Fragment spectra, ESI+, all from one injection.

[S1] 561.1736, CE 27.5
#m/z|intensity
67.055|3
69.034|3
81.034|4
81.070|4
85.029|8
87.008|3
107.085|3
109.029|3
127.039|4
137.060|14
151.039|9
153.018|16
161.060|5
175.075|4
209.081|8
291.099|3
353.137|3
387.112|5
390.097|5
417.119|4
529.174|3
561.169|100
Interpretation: Low-mass fragments fit 109.029 C6H5O2+, 107.085 C8H11+, 87.008 C3H3O3+, 85.029 C4H5O2+, 81.070 C6H9+, 81.034 C5H5O+, 69.034 C4H5O+, 67.055 C5H7+.

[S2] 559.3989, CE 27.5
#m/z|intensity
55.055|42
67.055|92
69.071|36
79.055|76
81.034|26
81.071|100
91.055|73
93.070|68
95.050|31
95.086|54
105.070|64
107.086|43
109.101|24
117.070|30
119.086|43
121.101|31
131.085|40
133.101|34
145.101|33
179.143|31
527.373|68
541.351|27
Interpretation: Best ion formula, uncertain: C34H55O6+. Confidence 0.81.
Peaks: 527.373 C33H51O5+ (CH4O lost); 179.143 C12H19O+; 145.101 C11H13+; 133.101 C10H13+; 131.085 C10H11+; 121.101 C9H13+; 119.086 C9H11+; 117.070 C9H9+; 109.101 C8H13+; 107.086 C8H11+; 105.070 C8H9+; 95.086 C7H11+; 95.050 C6H7O+; 93.070 C7H9+; 91.055 C7H7+; 81.071 C6H9+; 81.034 C5H5O+; 79.055 C6H7+; 69.071 C5H9+; 67.055 C5H7+; 55.055 C4H7+

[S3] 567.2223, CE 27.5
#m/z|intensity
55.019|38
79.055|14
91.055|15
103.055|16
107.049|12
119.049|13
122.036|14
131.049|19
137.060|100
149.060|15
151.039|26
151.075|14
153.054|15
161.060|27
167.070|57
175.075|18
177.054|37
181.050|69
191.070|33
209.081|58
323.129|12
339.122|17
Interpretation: Best ion formula, uncertain: C31H35O10+. Confidence 0.79.
Peaks: 339.122 C20H19O5+; 323.129 C20H19O4+; 209.081 C11H13O4+; 191.070 C11H11O3+; 181.050 C9H9O4+; 177.054 C10H9O3+; 175.075 C11H11O2+; 167.070 C9H11O3+; 161.060 C10H9O2+; 153.054 C8H9O3+; 151.075 C9H11O2+; 151.039 C8H7O3+; 149.060 C9H9O2+; 137.060 C8H9O2+; 131.049 C9H7O+; 122.036 C7H6O2+•; 119.049 C8H7O+; 107.049 C7H7O+; 103.055 C8H7+; 91.055 C7H7+; 79.055 C6H7+; 55.019 C3H3O+

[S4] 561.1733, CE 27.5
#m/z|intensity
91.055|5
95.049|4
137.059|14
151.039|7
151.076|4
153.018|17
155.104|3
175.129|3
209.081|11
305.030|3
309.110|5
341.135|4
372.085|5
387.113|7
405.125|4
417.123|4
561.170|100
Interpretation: Low-mass fragments fit 151.076 C9H11O2+, 95.049 C6H7O+, 91.055 C7H7+. Commonly read as 91.055 (benzyl or tropylium), though other structures fit.

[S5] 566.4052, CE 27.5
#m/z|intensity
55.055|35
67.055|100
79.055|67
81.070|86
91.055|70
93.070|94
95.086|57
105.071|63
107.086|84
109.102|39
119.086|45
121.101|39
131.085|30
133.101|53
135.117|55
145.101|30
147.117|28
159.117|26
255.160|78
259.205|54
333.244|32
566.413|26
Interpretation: Best ion formula, uncertain: C32H56NO7+. Confidence 0.84.
Peaks: 333.244 C21H33O3+; 259.205 C18H27O+; 255.160 C14H23O4+; 159.117 C12H15+; 147.117 C11H15+; 145.101 C11H13+; 135.117 C10H15+; 133.101 C10H13+; 131.085 C10H11+; 121.101 C9H13+; 119.086 C9H11+; 109.102 C8H13+; 107.086 C8H11+; 105.071 C8H9+; 95.086 C7H11+; 93.070 C7H9+; 91.055 C7H7+; 81.070 C6H9+; 79.055 C6H7+; 67.055 C5H7+; 55.055 C4H7+

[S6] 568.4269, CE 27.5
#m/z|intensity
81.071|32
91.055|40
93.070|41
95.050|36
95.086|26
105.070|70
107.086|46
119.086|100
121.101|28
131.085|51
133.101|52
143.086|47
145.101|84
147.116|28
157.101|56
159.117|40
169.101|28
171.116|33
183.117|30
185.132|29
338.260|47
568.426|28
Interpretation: Low-mass fragments fit 171.116 C13H15+, 169.101 C13H13+, 159.117 C12H15+, 157.101 C12H13+, 147.116 C11H15+, 145.101 C11H13+, 143.086 C11H11+, 133.101 C10H13+, 131.085 C10H11+, 121.101 C9H13+, 119.086 C9H11+, 107.086 C8H11+, 105.070 C8H9+, 95.086 C7H11+, 95.050 C6H7O+, 93.070 C7H9+, 91.055 C7H7+, 81.071 C6H9+. Commonly read as 91.055 (benzyl or tropylium), though other structures fit. Ranked ion formulas (unconfirmed): C38H54N3O+ 0.10.

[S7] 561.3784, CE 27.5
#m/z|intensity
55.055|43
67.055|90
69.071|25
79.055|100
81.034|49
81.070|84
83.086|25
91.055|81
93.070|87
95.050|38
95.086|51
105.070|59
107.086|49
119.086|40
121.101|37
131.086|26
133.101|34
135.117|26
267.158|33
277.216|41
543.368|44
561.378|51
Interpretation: C33H53O7+; most likely C33H52O7 as [M+H]+. No structure assigned. Confidence 0.74.
Peaks: 561.378 C33H53O7+ (precursor); 543.368 C33H51O6+ (H2O lost); 277.216 C18H29O2+; 267.158 C15H23O4+; 135.117 C10H15+; 133.101 C10H13+; 131.086 C10H11+; 121.101 C9H13+; 119.086 C9H11+; 107.086 C8H11+; 105.070 C8H9+; 95.086 C7H11+; 95.050 C6H7O+; 93.070 C7H9+; 91.055 C7H7+; 83.086 C6H11+; 81.070 C6H9+; 81.034 C5H5O+; 79.055 C6H7+; 69.071 C5H9+; 67.055 C5H7+; 55.055 C4H7+

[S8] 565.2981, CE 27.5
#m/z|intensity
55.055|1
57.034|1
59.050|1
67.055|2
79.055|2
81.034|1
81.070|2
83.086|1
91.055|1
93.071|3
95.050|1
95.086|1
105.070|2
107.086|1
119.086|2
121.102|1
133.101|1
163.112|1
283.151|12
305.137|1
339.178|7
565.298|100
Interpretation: The ion at 283.151 would be the monomer if this is a proton-bound dimer. Low-mass fragments fit 163.112 C11H15O+, 133.101 C10H13+, 121.102 C9H13+, 119.086 C9H11+, 107.086 C8H11+, 105.070 C8H9+, 95.086 C7H11+, 95.050 C6H7O+, 93.071 C7H9+, 91.055 C7H7+, 83.086 C6H11+, 81.070 C6H9+, 81.034 C5H5O+, 79.055 C6H7+. Ranked ion formulas (unconfirmed): C28H46NaO10+ 0.23. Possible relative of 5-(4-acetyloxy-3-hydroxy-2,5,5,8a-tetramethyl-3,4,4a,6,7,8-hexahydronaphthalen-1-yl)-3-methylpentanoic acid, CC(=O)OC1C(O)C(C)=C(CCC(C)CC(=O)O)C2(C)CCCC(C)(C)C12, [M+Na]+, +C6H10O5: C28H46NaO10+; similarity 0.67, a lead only.

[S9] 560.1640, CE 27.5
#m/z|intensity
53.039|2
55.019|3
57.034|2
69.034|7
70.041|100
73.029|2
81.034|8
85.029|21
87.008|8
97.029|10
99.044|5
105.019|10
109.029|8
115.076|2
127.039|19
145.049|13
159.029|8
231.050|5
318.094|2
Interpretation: Low-mass fragments fit 127.039 C6H7O3+, 109.029 C6H5O2+, 105.019 C3H5O4+, 97.029 C5H5O2+, 87.008 C3H3O3+, 85.029 C4H5O2+, 81.034 C5H5O+, 69.034 C4H5O+.

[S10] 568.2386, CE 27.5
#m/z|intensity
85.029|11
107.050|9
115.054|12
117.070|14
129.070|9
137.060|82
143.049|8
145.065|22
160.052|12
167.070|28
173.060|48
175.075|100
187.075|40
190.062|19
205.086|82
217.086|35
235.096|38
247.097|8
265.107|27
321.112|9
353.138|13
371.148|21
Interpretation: Tentatively Isoeucommin A, COc1cc(C2OCC3C(c4cc(OC)c(O)c(OC)c4)OCC23)ccc1OC1OC(CO)C(O)C(O)C1O or a related isomer (C27H34O12, [M+NH4]+). Confidence 0.52.
Possible structures for C27H34O12 [M+NH4]+ (probability): Eucommin A, COc1cc(C2OCC3C(c4cc(OC)c(OC5OC(CO)C(O)C(O)C5O)c(OC)c4)OCC23)ccc1O, p=0.16; Isoeucommin A, COc1cc(C2OCC3C(c4cc(OC)c(O)c(OC)c4)OCC23)ccc1OC1OC(CO)C(O)C(O)C1O, p=0.08; none of these, p=0.76
Peaks: 371.148 C21H23O6+ (C6H15NO6 lost); 265.107 C14H17O5+; 247.097 C14H15O4+; 235.096 C13H15O4+; 217.086 C13H13O3+; 205.086 C12H13O3+; 190.062 C11H10O3+•; 187.075 C12H11O2+; 175.075 C11H11O2+; 173.060 C11H9O2+; 167.070 C9H11O3+; 160.052 C10H8O2+•; 145.065 C10H9O+; 143.049 C10H7O+; 137.060 C8H9O2+; 129.070 C10H9+; 117.070 C9H9+; 115.054 C9H7+; 107.050 C7H7O+; 85.029 C4H5O2+

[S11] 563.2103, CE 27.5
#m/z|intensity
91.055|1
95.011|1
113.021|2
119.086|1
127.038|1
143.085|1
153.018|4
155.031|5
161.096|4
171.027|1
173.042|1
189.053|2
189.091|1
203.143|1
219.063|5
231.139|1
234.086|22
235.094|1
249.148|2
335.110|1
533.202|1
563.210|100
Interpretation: Best ion formula, uncertain: C26H36NaO12+. Confidence 0.84.
Peaks: 563.210 C26H36NaO12+ (precursor); 335.110 C15H20NaO7+; 249.148 C15H21O3+; 235.094 C11H16NaO4+; 234.086 C11H15NaO4+•; 219.063 C10H12NaO4+; 203.143 C14H19O+; 189.053 C9H10NaO3+; 173.042 C5H10NaO5+; 171.027 C5H8NaO5+; 161.096 C11H13O+; 155.031 C5H8NaO4+; 153.018 C7H5O4+; 143.085 C11H11+; 113.021 C3H6NaO3+; 95.011 C3H4NaO2+

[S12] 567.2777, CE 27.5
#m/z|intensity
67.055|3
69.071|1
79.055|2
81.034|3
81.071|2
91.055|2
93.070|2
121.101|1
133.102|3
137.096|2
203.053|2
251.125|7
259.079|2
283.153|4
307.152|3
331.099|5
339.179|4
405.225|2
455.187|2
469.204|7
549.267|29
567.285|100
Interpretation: Losses from the precursor: H2O to 549.267. Ranked ion formulas (unconfirmed): C27H44NaO11+ 0.85. If right, neutral C27H44O11, [M+Na]+. If C27H44NaO11+: assigned ions: 549.267 C27H42NaO10+, 469.204 C21H34NaO10+, 405.225 C21H34NaO6+, 339.179 C16H28NaO6+, 307.152 C15H24NaO5+, 283.153 C13H24NaO5+, 259.079 C9H16NaO7+, 251.125 C12H20NaO4+, 203.053 C6H12NaO6+, 137.096 C9H13O+, 133.102 C10H13+, 121.101 C9H13+, 93.070 C7H9+, 91.055 C7H7+, 81.071 C6H9+, 81.034 C5H5O+, 79.055 C6H7+, 69.071 C5H9+, 67.055 C5H7+.

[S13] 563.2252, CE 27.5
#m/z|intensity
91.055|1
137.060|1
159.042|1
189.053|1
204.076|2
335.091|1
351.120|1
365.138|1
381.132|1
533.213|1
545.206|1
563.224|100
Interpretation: Best ion formula, uncertain: C30H36NaO9+. Confidence 0.73.
Possible structures for C30H36O9 [M+Na]+ (probability): COc1cc(CC(CO)C(CO)Cc2cc(OC)c3c(c2)C(CO)C(c2ccc(O)c(OC)c2)O3)ccc1O, p=0.16; none of these, p=0.84
Peaks: 563.224 C30H36NaO9+ (precursor); 533.213 C29H34NaO8+ (CH2O lost); 381.132 C20H22NaO6+ (C10H14O3 lost); 351.120 C19H20NaO5+; 335.091 C20H15O5+; 204.076 C10H13NaO3+•; 189.053 C9H10NaO3+; 159.042 C8H8NaO2+; 137.060 C8H9O2+; 91.055 C7H7+

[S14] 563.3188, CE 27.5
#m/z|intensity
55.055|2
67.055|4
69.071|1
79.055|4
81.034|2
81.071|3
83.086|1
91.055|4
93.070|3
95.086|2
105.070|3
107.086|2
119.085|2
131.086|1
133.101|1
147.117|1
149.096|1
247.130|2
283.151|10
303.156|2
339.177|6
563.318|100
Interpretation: Low-mass fragments fit 149.096 C10H13O+, 147.117 C11H15+, 133.101 C10H13+, 131.086 C10H11+, 119.085 C9H11+, 107.086 C8H11+, 105.070 C8H9+, 95.086 C7H11+, 93.070 C7H9+, 91.055 C7H7+, 83.086 C6H11+, 81.071 C6H9+, 81.034 C5H5O+, 79.055 C6H7+, 55.055 C4H7+. Commonly read as 91.055 (benzyl or tropylium), though other structures fit. Ranked ion formulas (unconfirmed): C29H48NaO9+ 0.11.

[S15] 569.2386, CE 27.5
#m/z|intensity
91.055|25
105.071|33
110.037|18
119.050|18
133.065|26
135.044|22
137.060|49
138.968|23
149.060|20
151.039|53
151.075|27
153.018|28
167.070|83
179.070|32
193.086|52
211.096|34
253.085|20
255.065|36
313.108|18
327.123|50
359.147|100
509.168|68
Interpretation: Best ion formula, uncertain: C31H37O10+. Confidence 0.83.
Peaks: 327.123 C19H19O5+; 313.108 C18H17O5+; 255.065 C15H11O4+; 253.085 C16H13O3+; 211.096 C11H15O4+; 193.086 C11H13O3+; 179.070 C10H11O3+; 167.070 C9H11O3+; 153.018 C7H5O4+; 151.075 C9H11O2+; 151.039 C8H7O3+; 149.060 C9H9O2+; 137.060 C8H9O2+; 135.044 C8H7O2+; 133.065 C9H9O+; 119.050 C8H7O+; 110.037 C6H6O2+•; 105.071 C8H9+; 91.055 C7H7+

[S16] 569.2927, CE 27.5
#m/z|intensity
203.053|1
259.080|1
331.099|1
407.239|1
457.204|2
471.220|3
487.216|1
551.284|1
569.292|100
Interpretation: C27H46NaO11+; most likely C27H46O11 as [M+Na]+. No structure assigned. Confidence 0.90.
Peaks: 569.292 C27H46NaO11+ (precursor); 551.284 C27H44NaO10+ (H2O lost); 487.216 C21H36NaO11+ (C6H10 lost); 471.220 C21H36NaO10+ (C6H10O lost); 457.204 C20H34NaO10+ (C7H12O lost); 407.239 C21H36NaO6+ (C6H10O5 lost); 259.080 C9H16NaO7+; 203.053 C6H12NaO6+

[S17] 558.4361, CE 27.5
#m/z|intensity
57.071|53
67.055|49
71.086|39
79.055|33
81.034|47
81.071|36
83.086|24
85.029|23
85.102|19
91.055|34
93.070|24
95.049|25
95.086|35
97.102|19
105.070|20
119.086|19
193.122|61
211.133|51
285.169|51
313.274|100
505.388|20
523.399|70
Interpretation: Best ion formula, uncertain: C31H60NO7+.
Peaks: 523.399 C31H55O6+ (H2O + NH3 lost); 505.388 C31H53O5+ (2 H2O + NH3 lost); 313.274 C19H37O3+; 285.169 C15H25O5+; 211.133 C12H19O3+; 193.122 C12H17O2+; 119.086 C9H11+; 105.070 C8H9+; 97.102 C7H13+; 95.086 C7H11+; 95.049 C6H7O+; 93.070 C7H9+; 91.055 C7H7+; 85.102 C6H13+; 85.029 C4H5O2+; 83.086 C6H11+; 81.071 C6H9+; 81.034 C5H5O+; 79.055 C6H7+; 71.086 C5H11+; 67.055 C5H7+; 57.071 C4H9+

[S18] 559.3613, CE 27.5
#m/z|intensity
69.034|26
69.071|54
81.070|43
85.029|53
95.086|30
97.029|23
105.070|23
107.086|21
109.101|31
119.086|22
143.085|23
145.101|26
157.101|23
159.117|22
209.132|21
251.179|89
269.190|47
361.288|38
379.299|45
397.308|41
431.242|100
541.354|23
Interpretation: Losses from the precursor: C6H10O5 to 397.308, C6H12O6 to 379.299. Low-mass fragments fit 159.117 C12H15+, 157.101 C12H13+, 145.101 C11H13+, 143.085 C11H11+, 119.086 C9H11+, 109.101 C8H13+, 107.086 C8H11+, 105.070 C8H9+, 97.029 C5H5O2+, 95.086 C7H11+, 85.029 C4H5O2+, 81.070 C6H9+, 69.034 C4H5O+.

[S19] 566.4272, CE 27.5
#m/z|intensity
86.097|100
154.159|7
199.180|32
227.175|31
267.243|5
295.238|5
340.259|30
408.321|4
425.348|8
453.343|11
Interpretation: Tentatively Viscumamide, CCC(C)C1NC(=O)C(CC(C)C)NC(=O)C(C(C)CC)NC(=O)C(CC(C)C)NC(=O)C(CC(C)C)NC1=O or a related isomer (C30H55N5O5, [M+H]+). Confidence 0.51.
Possible structures for C30H55N5O5 [M+H]+ (probability): CC(C)CC1NC(=O)C(CC(C)C)NC(=O)C(CC(C)C)NC(=O)C(CC(C)C)NC(=O)C(CC(C)C)NC1=O, p=0.19; Viscumamide, CCC(C)C1NC(=O)C(CC(C)C)NC(=O)C(C(C)CC)NC(=O)C(CC(C)C)NC(=O)C(CC(C)C)NC1=O, p=0.13; Clavatustide C, CCC(C)C1NC(=O)C(CC(C)C)NC(=O)C(CC(C)C)NC(=O)C(CC(C)C)NC(=O)C(C(C)CC)NC1=O, p=0.07; Cyclo-(L-Ile-Leu-Leu-Leu-Leu), CCC(C)C1NC(=O)C(CC(C)C)NC(=O)C(CC(C)C)NC(=O)C(CC(C)C)NC(=O)C(CC(C)C)NC1=O, p=0.07; none of these, p=0.54
Peaks: 453.343 C24H45N4O4+ (C6H11NO lost); 425.348 C23H45N4O3+ (C7H11NO2 lost); 408.321 C23H42N3O3+ (C7H14N2O2 lost); 340.259 C18H34N3O3+; 295.238 C17H31N2O2+; 267.243 C16H31N2O+; 227.175 C12H23N2O2+; 199.180 C11H23N2O+; 154.159 C10H20N+; 86.097 C5H12N+

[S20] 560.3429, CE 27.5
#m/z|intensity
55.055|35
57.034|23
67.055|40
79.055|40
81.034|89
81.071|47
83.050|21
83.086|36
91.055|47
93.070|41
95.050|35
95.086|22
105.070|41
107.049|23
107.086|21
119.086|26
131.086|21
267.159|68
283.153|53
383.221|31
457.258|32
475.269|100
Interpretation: C28H50NO10+; most likely C28H46O10 as [M+NH4]+. No structure assigned. Confidence 0.87.
Peaks: 475.269 C27H39O7+ (CH11NO3 lost); 457.258 C27H37O6+ (CH13NO4 lost); 283.153 C15H23O5+; 267.159 C15H23O4+; 131.086 C10H11+; 119.086 C9H11+; 107.086 C8H11+; 107.049 C7H7O+; 105.070 C8H9+; 95.086 C7H11+; 95.050 C6H7O+; 93.070 C7H9+; 91.055 C7H7+; 83.086 C6H11+; 83.050 C5H7O+; 81.071 C6H9+; 81.034 C5H5O+; 79.055 C6H7+; 67.055 C5H7+; 57.034 C3H5O+; 55.055 C4H7+

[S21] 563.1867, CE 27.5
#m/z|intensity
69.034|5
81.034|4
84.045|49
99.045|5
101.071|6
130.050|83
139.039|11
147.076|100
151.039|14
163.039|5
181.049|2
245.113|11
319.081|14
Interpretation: C26H31N2O12+; most likely C26H30N2O12 as [M+H]+. No structure assigned. Confidence 0.75.
Peaks: 319.081 C16H15O7+; 245.113 C10H17N2O5+; 163.039 C9H7O3+; 151.039 C8H7O3+; 147.076 C5H11N2O3+; 139.039 C7H7O3+; 130.050 C5H8NO3+; 101.071 C4H9N2O+; 99.045 C5H7O2+; 84.045 C4H6NO+; 69.034 C4H5O+

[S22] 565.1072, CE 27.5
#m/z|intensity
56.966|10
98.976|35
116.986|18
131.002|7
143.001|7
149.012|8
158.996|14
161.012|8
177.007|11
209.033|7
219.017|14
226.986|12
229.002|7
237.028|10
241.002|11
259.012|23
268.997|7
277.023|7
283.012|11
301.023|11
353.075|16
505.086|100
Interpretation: Losses from the precursor: C2H4O2 to 505.086, C12H20O10 to 241.002.

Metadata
Source given for the study: Stachyurus yunnanensis
Instrument: Q Exactive
Title: Reference metabolome of Stachyurus yunnanensis, several tissues, redundant spectra removed
